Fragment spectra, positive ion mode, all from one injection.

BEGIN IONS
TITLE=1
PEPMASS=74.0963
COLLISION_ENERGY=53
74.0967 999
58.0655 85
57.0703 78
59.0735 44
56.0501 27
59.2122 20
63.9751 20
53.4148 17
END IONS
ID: C4H12N+; most likely C4H11N as [M+H]+. No structure assigned. Class: Organonitrogen compounds. Estimated probability 0.92. Eluted at 455 s.
Assigned peaks: 57.0703 C4H9+ loss of NH3; 58.0655 C3H8N+ loss of CH4; 74.0967 C4H12N+ precursor
Chance of each structure: N-Butylamine, CCCCN as [M+H]+, p=0.14; N,N-Dimethylethylamine, CCN(C)C as [M+H]+, p=0.08; N-methylpropylamine, CCCNC as [M+H]+, p=0.07; Diethylamine, CCNCC as [M+H]+, p=0.05; Tetramethylammonium, C[N+](C)(C)C as [M]+, p=0.04; something else, p=0.62

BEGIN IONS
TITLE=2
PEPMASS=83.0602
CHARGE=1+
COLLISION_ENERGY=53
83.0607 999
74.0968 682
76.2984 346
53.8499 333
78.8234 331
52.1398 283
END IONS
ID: The ion is C4H7N2+. This scan alone may not settle the call. Some main peaks are unassigned, so the spectrum may be mixed. Eluted at 457 s.

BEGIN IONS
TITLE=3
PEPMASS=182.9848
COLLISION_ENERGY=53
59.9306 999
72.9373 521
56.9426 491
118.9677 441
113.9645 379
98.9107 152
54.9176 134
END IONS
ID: Reads as inorganic or metal-containing ion. Estimated probability 0.80. Eluted at 458 s.

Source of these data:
Sample origin: Rattus norvegicus
Acquired on: Thermo Q Exactive Orbitrap
Preparation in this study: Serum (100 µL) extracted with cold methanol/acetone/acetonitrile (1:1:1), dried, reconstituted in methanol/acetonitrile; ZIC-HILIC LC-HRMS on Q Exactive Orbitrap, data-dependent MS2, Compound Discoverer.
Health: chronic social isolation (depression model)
Time: 3 weeks treatment
Dose: 15 mg/kg/day
Material: serum
Treatment: fluoxetine
Title: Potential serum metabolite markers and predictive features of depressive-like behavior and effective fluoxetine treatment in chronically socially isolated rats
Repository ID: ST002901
